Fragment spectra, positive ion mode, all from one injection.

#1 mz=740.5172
85.104 136
91.048 121
97.104 121
120.963 157
166.131 149
195.007 207
251.135 212
362.159 190
363.168 208
380.232 129
599.505 172
601.520 266
602.519 154 C38H68NO4+
603.534 999 C37H72NaO4+
604.541 150 C35H75NO4P+
640.407 121
683.502 131
713.509 217 C38H75NaO8P+ (HCN lost)
714.514 121
737.443 141
738.455 207
740.517 374 C39H76NNaO8P+ precursor
Annotation: Tentative composition C39H76NNaO8P+. A better scan would help confirm this. tR 9.5 min.

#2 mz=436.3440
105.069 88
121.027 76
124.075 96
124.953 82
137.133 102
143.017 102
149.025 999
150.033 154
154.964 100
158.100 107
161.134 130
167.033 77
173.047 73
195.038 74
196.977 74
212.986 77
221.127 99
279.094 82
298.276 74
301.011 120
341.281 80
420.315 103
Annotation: Tentative composition C26H46NO4+. tR 9.8 min.

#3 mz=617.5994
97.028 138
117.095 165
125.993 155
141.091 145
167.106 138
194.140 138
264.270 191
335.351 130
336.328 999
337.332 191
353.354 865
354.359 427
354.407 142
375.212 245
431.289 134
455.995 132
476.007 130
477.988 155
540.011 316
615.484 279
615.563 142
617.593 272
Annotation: Tentative formulas, best first: C40H77N2O2+ (score 0.38, explains 52%). tR 10.0 min.

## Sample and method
Source given for the study: Homo sapiens
MS platform: maXis
Preparation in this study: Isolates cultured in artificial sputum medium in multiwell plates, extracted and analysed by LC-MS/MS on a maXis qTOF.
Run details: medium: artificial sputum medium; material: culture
Project: CF Strains ASM Media
Keywords: Cystic Fibrosis, isolates, pathogen
MassIVE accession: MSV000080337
